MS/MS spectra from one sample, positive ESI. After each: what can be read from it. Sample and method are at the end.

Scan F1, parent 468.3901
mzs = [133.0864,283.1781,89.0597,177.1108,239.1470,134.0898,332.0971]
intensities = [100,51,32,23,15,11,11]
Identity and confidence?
Likely formula C24H50O7 ([M+NH4]+, ion C24H54NO7+). Class: Organooxygen compounds. This scan alone may not settle the call. Eluted at 467 s.
Chance of each structure for C24H50O7 [M+NH4]+: Hexaethylene glycol monododecyl ether, CCCCCCCCCCCCOCCOCCOCCOCCOCCOCCO: 0.42; none of these: 0.58

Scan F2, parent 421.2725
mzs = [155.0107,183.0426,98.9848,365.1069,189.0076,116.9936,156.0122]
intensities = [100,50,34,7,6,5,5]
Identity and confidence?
Ion formula probably C21H42O6P+. Eluted at 472 s.
Peaks: 98.9848 H4O4P+; 155.0107 C3H8O5P+

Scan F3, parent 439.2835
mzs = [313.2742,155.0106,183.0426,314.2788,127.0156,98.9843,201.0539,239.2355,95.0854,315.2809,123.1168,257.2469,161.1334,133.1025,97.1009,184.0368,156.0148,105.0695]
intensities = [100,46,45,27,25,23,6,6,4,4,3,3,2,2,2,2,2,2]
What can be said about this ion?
[M+H]+ of C21H43O7P; a weak lead is CCCCCCCCCCCCCCCC(=O)OCC(O)COP(=O)(O)OCC or something close to it. Class: Glycerophospholipids. Eluted at 473 s.
Chance of each structure for C21H43O7P [M+H]+: CCCCCCCCCCCCCCCC(=O)OCC(O)COP(=O)(O)OCC: 0.69; CCCCCCCCCCCCCCCC(=O)OCC(O)COP(=O)(OC)OC: 0.07; none of these: 0.24
Peaks: 95.0854 C7H11+; 98.9843 H4O4P+; 127.0156 C2H8O4P+; 155.0106 C3H8O5P+; 183.0426 C5H12O5P+; 313.2742 C19H37O3+

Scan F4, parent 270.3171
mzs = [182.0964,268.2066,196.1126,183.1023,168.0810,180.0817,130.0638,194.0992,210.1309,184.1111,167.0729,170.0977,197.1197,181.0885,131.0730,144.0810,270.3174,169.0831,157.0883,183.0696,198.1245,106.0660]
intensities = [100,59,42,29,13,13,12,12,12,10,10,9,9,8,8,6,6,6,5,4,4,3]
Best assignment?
Ion formula probably C18H40N+. This scan alone may not settle the call. Much of the strong signal is not assigned to this ion. Eluted at 488 s.

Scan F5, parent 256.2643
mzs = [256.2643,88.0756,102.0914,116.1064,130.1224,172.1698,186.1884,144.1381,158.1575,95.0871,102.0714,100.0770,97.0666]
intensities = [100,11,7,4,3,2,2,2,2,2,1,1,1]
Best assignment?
[M+H]+ of C16H33NO; probably Palmitamide, CCCCCCCCCCCCCCCC(N)=O or a near isomer. Class: Fatty Acyls. Eluted at 500 s.
Chance of each structure for C16H33NO [M+H]+: Palmitamide, CCCCCCCCCCCCCCCC(N)=O: 0.74; none of these: 0.26
Peaks: 88.0756 C4H10NO+; 102.0914 C5H12NO+; 116.1064 C6H14NO+; 130.1224 C7H16NO+; 144.1381 C8H18NO+; 172.1698 C10H22NO+; 256.2643 precursor

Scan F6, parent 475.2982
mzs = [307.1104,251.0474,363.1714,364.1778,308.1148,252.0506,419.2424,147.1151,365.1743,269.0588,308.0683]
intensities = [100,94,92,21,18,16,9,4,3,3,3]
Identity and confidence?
Likely formula C28H43O4P ([M+H]+, ion C28H44O4P+). Class: Organic phosphoric acids and derivatives. Eluted at 501 s.
Chance of each structure for C28H43O4P [M+H]+: bis(2,4-ditert-butylphenyl) hydrogen phosphate, CC(C)(C)c1ccc(OP(=O)(O)Oc2ccc(C(C)(C)C)cc2C(C)(C)C)c(C(C)(C)C)c1: 0.30; bis(2,6-ditert-butylphenyl) hydrogen phosphate, CC(C)(C)c1cccc(C(C)(C)C)c1OP(=O)(O)Oc1c(C(C)(C)C)cccc1C(C)(C)C: 0.07; CC(C)(C)CC(C)(C)c1ccc(OP(=O)(O)Oc2ccc(C(C)(C)CC(C)(C)C)cc2)cc1: 0.04; bis(3,5-ditert-butylphenyl) hydrogen phosphate, CC(C)(C)c1cc(OP(=O)(O)Oc2cc(C(C)(C)C)cc(C(C)(C)C)c2)cc(C(C)(C)C)c1: 0.03; none of these: 0.56
Peaks: 251.0474 C12H12O4P+; 307.1104 C16H20O4P+; 363.1714 C20H28O4P+

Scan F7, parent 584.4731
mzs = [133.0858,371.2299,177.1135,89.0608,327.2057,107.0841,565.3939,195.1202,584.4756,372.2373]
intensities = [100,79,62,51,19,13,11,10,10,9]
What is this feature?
Composition C30H66NO9+; not identified further. This scan alone may not settle the call. Eluted at 509 s.

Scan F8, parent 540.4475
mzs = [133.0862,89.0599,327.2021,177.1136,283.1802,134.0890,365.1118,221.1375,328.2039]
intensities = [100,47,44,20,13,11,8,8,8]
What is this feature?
[M+NH4]+ of C28H58O8; a weak lead is CCCCCCCCCCCCCCOCCOCCOCCOCCOCCOCCOCCO or something close to it. Class: Organooxygen compounds. Eluted at 511 s.
Chance of each structure for C28H58O8 [M+NH4]+: CCCCCCCCCCCCCCOCCOCCOCCOCCOCCOCCOCCO: 0.58; none of these: 0.42
Peaks: 327.2021 C14H31O8+

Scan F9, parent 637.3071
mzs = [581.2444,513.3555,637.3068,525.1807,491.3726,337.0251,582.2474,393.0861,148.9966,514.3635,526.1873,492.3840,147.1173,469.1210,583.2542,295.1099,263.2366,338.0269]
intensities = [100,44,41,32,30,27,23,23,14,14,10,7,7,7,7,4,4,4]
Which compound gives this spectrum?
Losses from the precursor: C4H8 to 581.2444. Low-mass fragments fit 147.1173 C11H15+. Eluted at 529 s.

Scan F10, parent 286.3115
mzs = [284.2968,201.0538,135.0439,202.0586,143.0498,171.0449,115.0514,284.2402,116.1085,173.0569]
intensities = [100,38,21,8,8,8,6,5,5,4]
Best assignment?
Composition C18H40NO+; not identified further. This scan alone may not settle the call. Eluted at 530 s.

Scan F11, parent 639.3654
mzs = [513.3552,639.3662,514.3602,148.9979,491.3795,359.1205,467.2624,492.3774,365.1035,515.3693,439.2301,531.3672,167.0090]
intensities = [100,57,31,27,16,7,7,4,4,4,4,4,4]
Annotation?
Ion formula probably C32H57NaO9P+. Eluted at 531 s.
Peaks: 148.9979 C2H7NaO4P+; 515.3693 C30H52NaO5+; 639.3662 precursor

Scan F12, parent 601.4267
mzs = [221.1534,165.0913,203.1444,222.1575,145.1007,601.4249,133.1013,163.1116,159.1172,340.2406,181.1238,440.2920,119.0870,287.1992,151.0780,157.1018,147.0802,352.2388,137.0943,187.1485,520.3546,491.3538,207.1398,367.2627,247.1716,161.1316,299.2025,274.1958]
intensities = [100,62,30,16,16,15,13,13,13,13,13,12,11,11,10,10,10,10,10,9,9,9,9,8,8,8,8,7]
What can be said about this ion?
Ion formula probably C40H57O4+. Eluted at 548 s.
Peaks: 133.1013 C10H13+; 145.1007 C11H13+; 147.0802 C10H11O+; 157.1018 C12H13+; 159.1172 C12H15+; 161.1316 C12H17+; 163.1116 C11H15O+; 165.0913 C10H13O2+; 187.1485 C14H19+; 221.1534 C14H21O2+; 287.1992 C19H27O2+; 340.2406 C23H32O2+•; 367.2627 C25H35O2+; 440.2920 C28H40O4+•; 491.3538 C33H47O3+; 601.4249 precursor

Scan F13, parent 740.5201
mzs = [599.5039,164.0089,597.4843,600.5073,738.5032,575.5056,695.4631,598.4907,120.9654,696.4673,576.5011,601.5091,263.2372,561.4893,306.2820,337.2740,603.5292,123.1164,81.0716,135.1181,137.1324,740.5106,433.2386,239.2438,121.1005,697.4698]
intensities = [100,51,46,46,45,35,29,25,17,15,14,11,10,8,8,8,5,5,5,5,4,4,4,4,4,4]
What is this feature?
Likely formula C39H76NO8P ([M+Na]+, ion C39H76NNaO8P+). Class: Glycerophospholipids. Eluted at 555 s.
Peaks: 123.1164 C9H15+; 137.1324 C10H17+; 164.0089 C2H8NNaO4P+; 263.2372 C18H31O+; 337.2740 C21H37O3+; 561.4893 C36H65O4+; 575.5056 C37H67O4+; 598.4907 C33H70NNaO4P+; 603.5292 C37H72NaO4+; 695.4631 C37H69NaO8P+

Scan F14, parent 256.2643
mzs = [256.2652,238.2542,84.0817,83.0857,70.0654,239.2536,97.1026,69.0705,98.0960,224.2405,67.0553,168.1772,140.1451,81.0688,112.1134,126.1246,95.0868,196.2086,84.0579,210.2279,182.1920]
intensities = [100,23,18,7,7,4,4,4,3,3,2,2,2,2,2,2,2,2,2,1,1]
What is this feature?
Losses from the precursor: H2O to 238.2542. Low-mass fragments fit 98.0960 C6H12N+, 83.0857 C6H11+, 70.0654 C4H8N+, 69.0705 C5H9+. Often a marker: 70.0654 (proline immonium); isomers are possible. Eluted at 556 s.

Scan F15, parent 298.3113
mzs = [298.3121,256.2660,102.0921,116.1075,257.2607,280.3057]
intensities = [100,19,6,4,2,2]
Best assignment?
Composition C19H40NO+; not identified further. This scan alone may not settle the call. Eluted at 557 s.

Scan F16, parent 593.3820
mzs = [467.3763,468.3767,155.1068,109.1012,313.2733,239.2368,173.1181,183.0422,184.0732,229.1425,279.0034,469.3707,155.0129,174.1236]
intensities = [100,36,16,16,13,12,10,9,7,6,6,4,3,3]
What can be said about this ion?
Ion formula probably C30H58O9P+. Another ion of the same compound would help confirm this. Eluted at 560 s.

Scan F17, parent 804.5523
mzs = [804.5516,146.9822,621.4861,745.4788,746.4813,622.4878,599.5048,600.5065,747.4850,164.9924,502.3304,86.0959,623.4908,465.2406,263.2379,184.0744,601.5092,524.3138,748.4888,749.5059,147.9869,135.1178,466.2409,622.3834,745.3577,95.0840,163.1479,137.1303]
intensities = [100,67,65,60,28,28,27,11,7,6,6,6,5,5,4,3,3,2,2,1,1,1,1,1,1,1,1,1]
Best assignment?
Likely formula C44H80NO8P ([M+Na]+, ion C44H80NNaO8P+). Class: Glycerophospholipids. Eluted at 561 s.
Peaks: 86.0959 C5H12N+; 146.9822 C2H5NaO4P+; 164.9924 C2H7NaO5P+; 263.2379 C18H31O+; 465.2406 C25H38O6P+; 502.3304 C26H49NO6P+; 599.5048 C39H67O4+; 745.4788 C41H71NaO8P+; 804.5516 precursor

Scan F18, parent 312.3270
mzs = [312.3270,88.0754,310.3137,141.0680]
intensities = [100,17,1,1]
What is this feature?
Likely formula C20H41NO ([M+H]+, ion C20H42NO+). Eluted at 566 s.
Peaks: 88.0754 C4H10NO+; 312.3270 precursor

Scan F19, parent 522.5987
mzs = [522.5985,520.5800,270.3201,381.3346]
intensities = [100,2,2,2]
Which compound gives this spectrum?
Composition C36H76N+; not identified further. Eluted at 569 s.

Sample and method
Source given for the study: food metagenome
Instrument: maXis
Setting: solid material, frozen
Food category: food_source_plant
Material: Carrots_raw
Method: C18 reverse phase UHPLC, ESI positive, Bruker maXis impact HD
Extract: ethanol-water (19:1)
Project: GFOP - Food - Beverage - Data set 1
Accession: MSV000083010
